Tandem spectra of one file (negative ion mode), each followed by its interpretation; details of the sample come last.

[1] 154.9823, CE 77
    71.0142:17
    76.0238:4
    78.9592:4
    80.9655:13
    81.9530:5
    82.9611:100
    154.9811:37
Reads as inorganic or metal-containing ion. Confidence 0.80. The spectrum may be mixed. RT = 752 s

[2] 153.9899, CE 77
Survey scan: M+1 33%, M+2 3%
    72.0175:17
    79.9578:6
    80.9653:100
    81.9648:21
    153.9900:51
Likely formula C3H6O5S ([M-H]-, ion C3H5O5S-). What was isolated is the M+1 isotope of that ion. Confidence 0.81. RT = 752 s

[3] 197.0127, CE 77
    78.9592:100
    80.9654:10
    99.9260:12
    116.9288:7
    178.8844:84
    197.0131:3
Reads as inorganic or metal-containing ion. Confidence 0.65. The spectrum may be mixed. RT = 753 s

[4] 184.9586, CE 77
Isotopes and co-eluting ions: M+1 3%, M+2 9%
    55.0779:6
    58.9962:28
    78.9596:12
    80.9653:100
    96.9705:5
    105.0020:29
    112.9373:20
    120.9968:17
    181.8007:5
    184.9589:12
Tentatively 2-sulfosulfanylpropanoic acid, CC(SS(=O)(=O)O)C(=O)O (C3H6O5S2, [M-H]-). Likely class: Carboxylic acids and derivatives. Confidence 0.57. RT = 753 s.
Chance of each structure for C3H6O5S2 [M-H]-: 2-sulfosulfanylpropanoic acid, CC(SS(=O)(=O)O)C(=O)O, p=0.57 | not listed, p=0.43
Peak assignments: 184.9589 = C3H5O5S2- (precursor) | 120.9968 = C3H5O3S- (loss of O2S) | 112.9373 = HO3S2- (loss of C3H4O2) | 105.0020 = C3H5O2S- (loss of SO3) | 80.9653 = HO3S- | 58.9962 = C2H3S-

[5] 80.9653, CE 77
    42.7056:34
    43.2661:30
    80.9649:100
The ion is HO3S-. May be an in-source fragment. RT = 756 s

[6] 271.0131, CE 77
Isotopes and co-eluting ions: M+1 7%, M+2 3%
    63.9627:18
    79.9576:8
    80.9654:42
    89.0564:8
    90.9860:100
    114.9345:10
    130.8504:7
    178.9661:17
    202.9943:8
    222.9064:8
Formula candidates: C7H11O9S- (score 0.86, explains 59%). If right, neutral C7H12O9S, [M-H]-. Under C7H11O9S-: fragment formulas: 178.9661 C4H3O6S-, 90.9860 C2H3O2S-, 80.9654 HO3S-. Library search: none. RT = 759 s

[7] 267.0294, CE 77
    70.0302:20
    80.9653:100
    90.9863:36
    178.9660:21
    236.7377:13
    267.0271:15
Best ion formula, uncertain: C7H11N2O7S-. Confidence 0.62. RT = 760 s.
Peak assignments: 267.0271 = C7H11N2O7S- (precursor) | 178.9660 = C4H3O6S- (loss of C3H8N2O) | 90.9863 = C2H3O2S- | 80.9653 = HO3S- | 70.0302 = C3H4NO-

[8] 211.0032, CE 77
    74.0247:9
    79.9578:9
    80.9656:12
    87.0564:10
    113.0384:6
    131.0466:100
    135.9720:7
Best ion formula, uncertain: C4H7N2O6S-. Confidence 0.68. RT = 762 s.
Peak assignments: 135.9720 = C2H2NO4S- (loss of C2H5NO2) | 131.0466 = C4H7N2O3- (loss of SO3) | 87.0564 = C3H7N2O- | 80.9656 = HO3S- | 74.0247 = C2H4NO2-

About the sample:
Species: Escherichia coli
MS platform: Thermo Orbitrap Exploris 240
Preparation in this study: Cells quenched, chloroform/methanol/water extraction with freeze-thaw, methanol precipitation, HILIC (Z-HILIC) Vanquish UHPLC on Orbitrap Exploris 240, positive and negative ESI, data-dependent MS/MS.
Treatment: untreated growth control
Material: bacterial cell pellet
Strain: clinical isolate
Time: 0 h
Project: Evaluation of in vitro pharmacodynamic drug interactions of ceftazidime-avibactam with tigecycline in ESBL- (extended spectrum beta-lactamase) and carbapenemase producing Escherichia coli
